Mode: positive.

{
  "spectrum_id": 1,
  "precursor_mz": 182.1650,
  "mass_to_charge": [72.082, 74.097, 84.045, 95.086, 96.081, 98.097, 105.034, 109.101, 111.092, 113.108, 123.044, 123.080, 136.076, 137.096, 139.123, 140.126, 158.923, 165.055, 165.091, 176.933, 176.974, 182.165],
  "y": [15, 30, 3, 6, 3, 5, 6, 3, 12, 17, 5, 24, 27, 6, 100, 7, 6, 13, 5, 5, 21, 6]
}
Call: C10H20N3+; most likely C10H19N3 as [M+H]+. No structure assigned. Confidence 0.75. RT = 1204 s Energy setting: 30.
Fragment ions: 72.082 C4H10N+; 74.097 C4H12N+; 95.086 C7H11+ (C3H9N3 lost); 98.097 C6H12N+ (C4H8N2 lost); 111.092 C6H11N2+ (C4H9N lost); 113.108 C6H13N2+ (C4H7N lost); 139.123 C8H15N2+ (C2H5N lost); 182.165 C10H20N3+ (precursor)

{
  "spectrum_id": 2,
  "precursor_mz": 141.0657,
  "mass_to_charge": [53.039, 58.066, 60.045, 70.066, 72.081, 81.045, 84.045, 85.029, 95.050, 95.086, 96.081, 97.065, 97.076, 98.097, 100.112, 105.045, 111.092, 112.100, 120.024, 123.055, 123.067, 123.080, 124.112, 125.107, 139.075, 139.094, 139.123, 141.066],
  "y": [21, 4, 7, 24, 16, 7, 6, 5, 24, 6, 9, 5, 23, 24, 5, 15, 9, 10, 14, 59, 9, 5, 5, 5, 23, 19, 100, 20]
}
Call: C6H9N2O2+; most likely C6H8N2O2 as [M+H]+. No structure assigned. The spectrum may be mixed. RT = 1146 s Energy setting: 30.

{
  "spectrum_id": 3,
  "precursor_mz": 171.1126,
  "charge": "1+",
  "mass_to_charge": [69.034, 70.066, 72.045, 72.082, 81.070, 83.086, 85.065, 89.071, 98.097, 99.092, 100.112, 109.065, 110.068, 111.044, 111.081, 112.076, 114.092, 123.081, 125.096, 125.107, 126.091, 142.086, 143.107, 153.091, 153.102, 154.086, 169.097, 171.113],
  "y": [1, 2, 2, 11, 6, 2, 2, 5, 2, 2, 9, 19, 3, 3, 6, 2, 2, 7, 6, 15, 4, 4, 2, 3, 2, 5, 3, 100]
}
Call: C8H15N2O2+; most likely C8H14N2O2 as [M+H]+. No structure assigned. Confidence 0.86. RT = 1228 s Energy setting: 30.
Fragment ions: 69.034 C4H5O+; 70.066 C4H8N+; 72.045 C3H6NO+ (C5H9NO lost); 72.082 C4H10N+ (C4H5NO2 lost); 81.070 C6H9+ (C2H6N2O2 lost); 83.086 C6H11+ (C2H4N2O2 lost); 85.065 C5H9O+ (C3H6N2O lost); 89.071 C3H9N2O+ (C5H6O lost); 98.097 C6H12N+ (C2H3NO2 lost); 99.092 C5H11N2+ (C3H4O2 lost); 100.112 C6H14N+ (C2HNO2 lost); 109.065 C7H9O+ (CH6N2O lost); 111.044 C6H7O2+ (C2H8N2 lost); 111.081 C7H11O+ (CH4N2O lost); 112.076 C6H10NO+ (C2H5NO lost); 114.092 C6H12NO+ (C2H3NO lost); 125.107 C7H13N2+ (CH2O2 lost); 126.091 C7H12NO+ (CH3NO lost); 142.086 C7H12NO2+ (CH3N lost); 153.102 C8H13N2O+ (H2O lost); 154.086 C8H12NO2+ (NH3 lost); 171.113 C8H15N2O2+ (precursor)
Possible structures for C8H14N2O2 [M+H]+ (probability): 2-methyl-5-propan-2-yl-2,5-dihydropyrazine-3,6-diol, CC1N=C(O)C(C(C)C)N=C1O (16%); 1,5-diazecane-2,6-dione, O=C1CCCCNC(=O)CCN1 (3%); not listed (81%)

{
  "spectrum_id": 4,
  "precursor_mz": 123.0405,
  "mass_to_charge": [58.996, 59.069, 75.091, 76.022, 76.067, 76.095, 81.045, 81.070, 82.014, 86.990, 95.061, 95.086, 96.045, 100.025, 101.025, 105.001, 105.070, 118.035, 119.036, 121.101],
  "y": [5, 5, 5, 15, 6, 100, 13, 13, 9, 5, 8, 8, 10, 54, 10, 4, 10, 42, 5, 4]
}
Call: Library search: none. No confident formula. The spectrum may be mixed. RT = 1159 s Energy setting: 30.

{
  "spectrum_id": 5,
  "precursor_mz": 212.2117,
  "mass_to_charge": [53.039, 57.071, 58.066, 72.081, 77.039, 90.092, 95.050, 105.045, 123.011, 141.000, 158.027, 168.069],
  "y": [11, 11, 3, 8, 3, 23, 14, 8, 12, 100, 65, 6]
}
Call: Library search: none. No confident formula. By mass alone: 72.081 C4H10N+. The spectrum may be mixed. RT = 1156 s Energy setting: 30.

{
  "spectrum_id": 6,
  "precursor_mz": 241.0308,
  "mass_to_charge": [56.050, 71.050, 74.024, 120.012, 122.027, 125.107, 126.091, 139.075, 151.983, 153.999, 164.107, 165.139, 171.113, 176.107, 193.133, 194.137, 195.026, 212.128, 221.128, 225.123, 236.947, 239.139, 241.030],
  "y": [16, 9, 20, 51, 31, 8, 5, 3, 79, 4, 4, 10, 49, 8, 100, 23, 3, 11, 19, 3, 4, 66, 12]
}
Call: The ion is C6H13N2O4S2+. Much of the strong signal is not assigned to this ion. RT = 1216 s Energy setting: 30.

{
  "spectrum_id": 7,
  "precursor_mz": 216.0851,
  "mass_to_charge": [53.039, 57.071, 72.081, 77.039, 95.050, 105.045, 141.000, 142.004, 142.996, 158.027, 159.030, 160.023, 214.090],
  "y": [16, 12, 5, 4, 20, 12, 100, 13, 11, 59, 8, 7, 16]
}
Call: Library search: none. No confident formula. By mass alone: 105.045 C6H5N2+, 95.050 C6H7O+, 72.081 C4H10N+. RT = 1143 s Energy setting: 30.

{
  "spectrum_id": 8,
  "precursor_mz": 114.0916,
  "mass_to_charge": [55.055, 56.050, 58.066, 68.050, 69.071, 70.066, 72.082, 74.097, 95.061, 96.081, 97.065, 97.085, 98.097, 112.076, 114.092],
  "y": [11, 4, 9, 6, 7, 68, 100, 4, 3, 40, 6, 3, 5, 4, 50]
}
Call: C6H12NO+; most likely C6H11NO as [M+H]+. No structure assigned. Confidence 0.75. RT = 1180 s Energy setting: 30.
Fragment ions: 55.055 C4H7+ (C2H5NO lost); 58.066 C3H8N+ (C3H4O lost); 68.050 C4H6N+ (C2H6O lost); 69.071 C5H9+ (CH3NO lost); 70.066 C4H8N+ (C2H4O lost); 72.082 C4H10N+ (C2H2O lost); 96.081 C6H10N+ (H2O lost); 97.065 C6H9O+ (NH3 lost); 114.092 C6H12NO+ (precursor)

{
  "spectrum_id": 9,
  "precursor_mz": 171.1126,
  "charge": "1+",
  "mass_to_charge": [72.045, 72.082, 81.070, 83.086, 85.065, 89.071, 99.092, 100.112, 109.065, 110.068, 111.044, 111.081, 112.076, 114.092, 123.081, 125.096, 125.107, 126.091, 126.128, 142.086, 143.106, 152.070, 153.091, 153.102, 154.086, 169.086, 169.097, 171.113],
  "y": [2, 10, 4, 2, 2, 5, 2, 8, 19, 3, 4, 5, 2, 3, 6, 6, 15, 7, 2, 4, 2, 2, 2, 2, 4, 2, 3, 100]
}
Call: C8H15N2O2+; most likely C8H14N2O2 as [M+H]+. No structure assigned. Confidence 0.86. RT = 1185 s Energy setting: 30.
Fragment ions: 72.045 C3H6NO+ (C5H9NO lost); 72.082 C4H10N+ (C4H5NO2 lost); 81.070 C6H9+ (C2H6N2O2 lost); 83.086 C6H11+ (C2H4N2O2 lost); 85.065 C5H9O+ (C3H6N2O lost); 89.071 C3H9N2O+ (C5H6O lost); 99.092 C5H11N2+ (C3H4O2 lost); 100.112 C6H14N+ (C2HNO2 lost); 109.065 C7H9O+ (CH6N2O lost); 111.044 C6H7O2+ (C2H8N2 lost); 111.081 C7H11O+ (CH4N2O lost); 112.076 C6H10NO+ (C2H5NO lost); 114.092 C6H12NO+ (C2H3NO lost); 125.107 C7H13N2+ (CH2O2 lost); 126.091 C7H12NO+ (CH3NO lost); 142.086 C7H12NO2+ (CH3N lost); 153.102 C8H13N2O+ (H2O lost); 154.086 C8H12NO2+ (NH3 lost); 171.113 C8H15N2O2+ (precursor)
Possible structures for C8H14N2O2 [M+H]+ (probability): 2-methyl-5-propan-2-yl-2,5-dihydropyrazine-3,6-diol, CC1N=C(O)C(C(C)C)N=C1O (16%); 1,5-diazecane-2,6-dione, O=C1CCCCNC(=O)CCN1 (3%); not listed (81%)

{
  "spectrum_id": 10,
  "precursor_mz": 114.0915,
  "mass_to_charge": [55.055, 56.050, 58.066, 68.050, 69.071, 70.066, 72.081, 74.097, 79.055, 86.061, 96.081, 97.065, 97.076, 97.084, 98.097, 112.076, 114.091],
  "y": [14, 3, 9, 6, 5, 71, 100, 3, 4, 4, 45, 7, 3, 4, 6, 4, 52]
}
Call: C6H12NO+; most likely C6H11NO as [M+H]+. No structure assigned. Confidence 0.87. RT = 1224 s Energy setting: 30.
Fragment ions: 55.055 C4H7+ (C2H5NO lost); 58.066 C3H8N+ (C3H4O lost); 68.050 C4H6N+ (C2H6O lost); 69.071 C5H9+ (CH3NO lost); 70.066 C4H8N+ (C2H4O lost); 72.081 C4H10N+ (C2H2O lost); 79.055 C6H7+ (H2O + NH3 lost); 96.081 C6H10N+ (H2O lost); 97.065 C6H9O+ (NH3 lost); 114.091 C6H12NO+ (precursor)
Possible structures for C6H11NO [M+H]+ (probability): 3-iminohexan-2-one, CCCC(=N)C(C)=O (4%); 2-Acetylpyrrolidine, CC(=O)C1CCCN1 (4%); 5-iminohexan-2-one, CC(=N)CCC(C)=O (3%); not listed (89%)

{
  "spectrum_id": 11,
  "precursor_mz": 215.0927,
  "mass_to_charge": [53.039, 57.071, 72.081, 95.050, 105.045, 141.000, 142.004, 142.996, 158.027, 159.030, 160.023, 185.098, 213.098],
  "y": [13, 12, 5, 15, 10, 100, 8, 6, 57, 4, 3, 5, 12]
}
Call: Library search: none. No confident formula. Losses from the precursor: C6H10O5 to 53.039. By mass alone: 105.045 C6H5N2+, 95.050 C6H7O+. RT = 1143 s Energy setting: 30.

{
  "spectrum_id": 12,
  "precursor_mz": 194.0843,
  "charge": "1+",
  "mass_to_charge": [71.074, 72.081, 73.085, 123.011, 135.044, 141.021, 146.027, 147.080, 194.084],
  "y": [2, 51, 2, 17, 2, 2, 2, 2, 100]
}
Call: Best ion formula, uncertain: C7H16NO3S+. Confidence 0.77. RT = 1186 s Energy setting: 30.
Fragment ions: 72.081 C4H10N+; 123.011 C3H7O3S+ (C4H9N lost); 146.027 C5H8NO2S+ (C2H8O lost); 194.084 C7H16NO3S+ (precursor)

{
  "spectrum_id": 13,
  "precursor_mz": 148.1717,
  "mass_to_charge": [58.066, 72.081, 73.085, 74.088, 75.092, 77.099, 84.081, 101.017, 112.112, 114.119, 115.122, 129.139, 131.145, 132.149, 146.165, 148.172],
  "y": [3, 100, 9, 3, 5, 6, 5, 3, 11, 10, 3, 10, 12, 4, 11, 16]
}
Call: [M+H]+ of C7H19N3, probably spermidine, NCCCCNCCCN. Class: Organonitrogen compounds. The selected precursor is its M+2 isotope peak. Confidence 0.89. RT = 1226 s Energy setting: 30.

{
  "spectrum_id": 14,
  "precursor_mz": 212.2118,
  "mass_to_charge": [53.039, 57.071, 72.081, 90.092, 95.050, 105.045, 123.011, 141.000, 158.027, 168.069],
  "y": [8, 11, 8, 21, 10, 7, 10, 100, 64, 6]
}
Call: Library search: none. No confident formula. By mass alone: 72.081 C4H10N+. The spectrum may be mixed. RT = 1195 s Energy setting: 30.

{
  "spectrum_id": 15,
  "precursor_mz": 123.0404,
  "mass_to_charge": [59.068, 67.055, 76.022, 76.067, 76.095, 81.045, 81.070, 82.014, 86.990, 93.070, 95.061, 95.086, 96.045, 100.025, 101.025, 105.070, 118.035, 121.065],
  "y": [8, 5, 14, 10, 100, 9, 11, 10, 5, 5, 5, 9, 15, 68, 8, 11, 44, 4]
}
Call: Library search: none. No confident formula. The spectrum may be mixed. RT = 1229 s Energy setting: 30.

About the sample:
Organism or sample type: Mus musculus gut microbiota
MS platform: Thermo Q Exactive Orbitrap
Dose: 4 g/L
Treatment: 13C-inulin
Method: HILIC positive mode
Material: culture medium of fecal microbiota
Time: 24 h
This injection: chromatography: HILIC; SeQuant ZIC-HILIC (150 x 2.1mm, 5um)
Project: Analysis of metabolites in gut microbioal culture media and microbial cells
